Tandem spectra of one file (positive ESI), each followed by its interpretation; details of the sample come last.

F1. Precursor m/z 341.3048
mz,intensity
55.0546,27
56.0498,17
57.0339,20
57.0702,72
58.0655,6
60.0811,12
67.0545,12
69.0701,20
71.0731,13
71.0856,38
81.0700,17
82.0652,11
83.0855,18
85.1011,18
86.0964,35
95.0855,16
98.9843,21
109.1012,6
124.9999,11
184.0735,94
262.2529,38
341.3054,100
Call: Low-mass fragments fit 86.0964 C5H12N+, 85.1011 C6H13+, 83.0855 C6H11+, 71.0856 C5H11+, 69.0701 C5H9+, 57.0702 C4H9+, 57.0339 C3H5O+, 55.0546 C4H7+. Observed at 12.6 min.

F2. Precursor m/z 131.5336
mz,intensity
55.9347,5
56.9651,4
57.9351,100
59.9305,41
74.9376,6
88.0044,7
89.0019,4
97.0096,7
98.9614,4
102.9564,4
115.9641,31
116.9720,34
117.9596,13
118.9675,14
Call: Reads as inorganic or metal-containing ion. Estimated probability 0.80. Observed at 12.6 min.

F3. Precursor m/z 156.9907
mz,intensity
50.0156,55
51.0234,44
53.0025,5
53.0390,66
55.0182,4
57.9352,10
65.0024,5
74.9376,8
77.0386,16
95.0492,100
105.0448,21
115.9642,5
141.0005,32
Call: Unassigned. Observed at 12.6 min.

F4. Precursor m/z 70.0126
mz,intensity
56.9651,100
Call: Reads as inorganic or metal-containing ion. Estimated probability 0.80. Observed at 12.6 min.

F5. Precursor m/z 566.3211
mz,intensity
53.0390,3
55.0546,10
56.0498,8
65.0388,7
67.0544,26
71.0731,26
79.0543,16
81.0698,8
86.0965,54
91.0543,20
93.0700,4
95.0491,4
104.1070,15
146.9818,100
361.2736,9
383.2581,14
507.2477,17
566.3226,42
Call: Mass differences fit C3H9N to 507.2477. Ion C28H50NNaO7P+, likely [M+Na]+ of C28H50NO7P; structure open. Likely class: Glycerophospholipids. Estimated probability 0.97. Observed at 12.6 min.

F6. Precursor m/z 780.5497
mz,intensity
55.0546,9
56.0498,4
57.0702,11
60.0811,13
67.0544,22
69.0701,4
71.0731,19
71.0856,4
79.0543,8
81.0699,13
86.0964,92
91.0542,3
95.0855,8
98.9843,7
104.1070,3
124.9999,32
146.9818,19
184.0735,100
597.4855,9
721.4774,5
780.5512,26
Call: Main product ions: 184.0735 C5H15NO4P+, 124.9999 C2H6O4P+, 86.0964 C5H12N+, 81.0699 C6H9+, 67.0544 C5H7+, 60.0811 C3H10N+. Tentatively the lipid PC 36:5 (C44H78NO8P, [M+H]+). Estimated probability 0.69. Observed at 12.6 min.

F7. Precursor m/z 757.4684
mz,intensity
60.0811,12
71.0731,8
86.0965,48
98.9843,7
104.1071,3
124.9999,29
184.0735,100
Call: Low-mass fragments fit 86.0965 C5H12N+, 60.0811 C3H10N+. Observed at 12.6 min.

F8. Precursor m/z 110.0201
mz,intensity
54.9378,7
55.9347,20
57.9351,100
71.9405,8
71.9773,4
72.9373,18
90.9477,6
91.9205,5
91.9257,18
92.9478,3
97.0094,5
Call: Reads as inorganic or metal-containing ion. Estimated probability 0.80. Observed at 12.6 min.

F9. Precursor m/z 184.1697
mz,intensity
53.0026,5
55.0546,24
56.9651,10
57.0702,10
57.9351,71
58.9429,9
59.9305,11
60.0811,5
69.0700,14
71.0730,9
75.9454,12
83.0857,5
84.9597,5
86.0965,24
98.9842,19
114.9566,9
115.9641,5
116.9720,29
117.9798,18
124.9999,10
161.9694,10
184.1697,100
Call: Tentative composition C11H22NO+. Observed at 12.6 min.

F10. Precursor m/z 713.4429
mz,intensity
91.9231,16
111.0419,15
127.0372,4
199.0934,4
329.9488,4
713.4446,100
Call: Ion C36H66NaO12+, likely [M+Na]+ of C36H66O12; structure open. Another ion of the same compound would help confirm this. Estimated probability 0.78. Observed at 12.6 min.

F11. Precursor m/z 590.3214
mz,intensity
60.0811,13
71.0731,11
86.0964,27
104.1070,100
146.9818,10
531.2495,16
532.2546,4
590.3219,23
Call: Mass differences fit C3H9N to 531.2495. Tentatively the lipid LPC 22:6 (C30H50NO7P, [M+Na]+). Estimated probability 0.69. Observed at 12.6 min.

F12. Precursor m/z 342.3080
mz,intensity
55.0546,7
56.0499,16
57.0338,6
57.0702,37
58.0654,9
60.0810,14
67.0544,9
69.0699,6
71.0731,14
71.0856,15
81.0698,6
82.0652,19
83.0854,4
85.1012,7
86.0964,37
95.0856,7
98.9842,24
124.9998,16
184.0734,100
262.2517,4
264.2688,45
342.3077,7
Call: Low-mass fragments fit 86.0964 C5H12N+, 82.0652 C5H8N+, 71.0856 C5H11+, 67.0544 C5H7+, 60.0810 C3H10N+, 58.0654 C3H8N+, 57.0702 C4H9+, 56.0499 C3H6N+. Observed at 12.7 min.

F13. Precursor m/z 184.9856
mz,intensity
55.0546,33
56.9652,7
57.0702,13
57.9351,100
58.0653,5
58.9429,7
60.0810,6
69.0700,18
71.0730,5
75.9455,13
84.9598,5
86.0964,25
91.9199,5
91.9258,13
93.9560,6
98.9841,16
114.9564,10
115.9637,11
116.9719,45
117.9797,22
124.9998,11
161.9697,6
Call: Reads as inorganic or metal-containing ion. Estimated probability 0.80. Observed at 12.7 min.

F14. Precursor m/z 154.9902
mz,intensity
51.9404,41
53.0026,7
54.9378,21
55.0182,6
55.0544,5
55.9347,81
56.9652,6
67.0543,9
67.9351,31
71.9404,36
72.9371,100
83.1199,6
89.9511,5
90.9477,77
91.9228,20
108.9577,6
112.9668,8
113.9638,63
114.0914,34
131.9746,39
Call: Reads as inorganic or metal-containing ion. Estimated probability 0.80. Observed at 12.7 min.

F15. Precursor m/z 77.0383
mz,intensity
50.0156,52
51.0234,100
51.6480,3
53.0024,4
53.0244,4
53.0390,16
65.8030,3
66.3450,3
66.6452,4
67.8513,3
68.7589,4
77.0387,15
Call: Tentative composition C6H5+. Estimated probability 0.67. Observed at 12.7 min.

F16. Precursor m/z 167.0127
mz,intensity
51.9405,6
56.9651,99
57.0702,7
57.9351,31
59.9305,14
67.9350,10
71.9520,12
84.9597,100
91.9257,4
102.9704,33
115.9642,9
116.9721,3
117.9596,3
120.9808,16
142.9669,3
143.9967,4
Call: Reads as inorganic or metal-containing ion. Estimated probability 0.80. Observed at 12.7 min.

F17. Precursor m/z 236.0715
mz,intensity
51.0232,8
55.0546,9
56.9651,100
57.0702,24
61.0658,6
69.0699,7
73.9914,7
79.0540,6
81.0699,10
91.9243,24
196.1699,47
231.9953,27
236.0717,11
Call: Probably not a sample metabolite as such: calcium adduct ion, CaC12H15NNa+. Estimated probability 0.55. Observed at 12.7 min.

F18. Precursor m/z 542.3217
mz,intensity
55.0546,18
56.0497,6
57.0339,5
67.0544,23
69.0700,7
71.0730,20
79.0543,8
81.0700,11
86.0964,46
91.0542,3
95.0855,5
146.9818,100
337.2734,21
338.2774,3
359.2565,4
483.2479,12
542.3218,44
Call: Mass differences fit C3H9N to 483.2479. Fragment formulas: 483.2479 C23H41NaO7P+, 337.2734 C21H37O3+, 146.9818 C2H5NaO4P+, 86.0964 C5H12N+, 67.0544 C5H7+, 55.0546 C4H7+. Probably LPC 18:2, C26H50NO7P, as [M+Na]+. Estimated probability 0.83. Observed at 12.8 min.

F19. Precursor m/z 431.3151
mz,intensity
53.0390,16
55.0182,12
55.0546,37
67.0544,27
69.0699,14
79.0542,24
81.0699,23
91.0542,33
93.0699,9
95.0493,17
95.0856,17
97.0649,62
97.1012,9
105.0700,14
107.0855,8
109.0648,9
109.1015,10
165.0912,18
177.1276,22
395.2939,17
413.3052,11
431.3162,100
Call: Mass differences fit H2O to 413.3052, 2 H2O to 395.2939. [M+H]+ of C27H42O4; a weak lead is CC(CCCC(C)C1CCC2C3C(O)CC4=CC(=O)CCC4(C)C3CCC12C)C(=O)O or something close to it. Likely class: Steroids and steroid derivatives. Estimated probability 0.59. Observed at 12.8 min.
Ranked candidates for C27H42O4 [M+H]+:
  CC(CCCC(C)C1CCC2C3C(O)CC4=CC(=O)CCC4(C)C3CCC12C)C(=O)O, p=28%
  Cryptogenin, CC(CO)CCC(=O)C(C)C1C(=O)CC2C3CC=C4CC(O)CCC4(C)C3CCC21C, p=4%
  CC(CCCC(C)C1(O)CCC2C3CCC4=CC(=O)CCC4(C)C3CCC21C)C(=O)O, p=4%
  CC(CCCC(C)C1C(O)CC2C3CC=C4CC(=O)CCC4(C)C3CCC21C)C(=O)O, p=3%
  none of these, p=61%

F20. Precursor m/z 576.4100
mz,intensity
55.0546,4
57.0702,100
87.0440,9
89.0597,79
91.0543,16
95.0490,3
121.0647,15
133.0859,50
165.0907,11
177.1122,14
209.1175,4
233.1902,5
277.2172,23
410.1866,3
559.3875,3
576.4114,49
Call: Fragments: 277.2172 C18H29O2+, 133.0859 C6H13O3+, 121.0647 C8H9O+, 91.0543 C7H7+, 89.0597 C4H9O2+, 57.0702 C4H9+. Tentatively Anapoe-X-114, CC(C)(C)CC(C)(C)c1ccc(OCCOCCOCCOCCOCCOCCOCCOCCO)cc1 (C30H54O9, [M+NH4]+). Estimated probability 0.51. Observed at 12.8 min.
Ranked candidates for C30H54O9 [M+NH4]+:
  Anapoe-X-114, CC(C)(C)CC(C)(C)c1ccc(OCCOCCOCCOCCOCCOCCOCCOCCO)cc1, p=51%
  CCCCCCCCc1ccc(OCCOCCOCCOCCOCCOCCOCCOCCO)cc1, p=11%
  none of these, p=38%

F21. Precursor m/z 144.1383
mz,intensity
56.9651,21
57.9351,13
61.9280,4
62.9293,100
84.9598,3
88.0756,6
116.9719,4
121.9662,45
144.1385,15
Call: Ion formula C8H18NO+; adduct and structure open. A better scan would help confirm this. Some main peaks are unassigned, so the spectrum may be mixed. Observed at 12.8 min.

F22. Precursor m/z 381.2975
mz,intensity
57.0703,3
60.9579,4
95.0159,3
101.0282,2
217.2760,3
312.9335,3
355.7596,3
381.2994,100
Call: Ion formula C21H42NaO4+; adduct and structure open. Another ion of the same compound would help confirm this. Observed at 12.8 min.

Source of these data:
Organism: Homo sapiens
Mass spectrometer: Q Exactive
Clinical group: first episode psychosis
Material: plasma
Project: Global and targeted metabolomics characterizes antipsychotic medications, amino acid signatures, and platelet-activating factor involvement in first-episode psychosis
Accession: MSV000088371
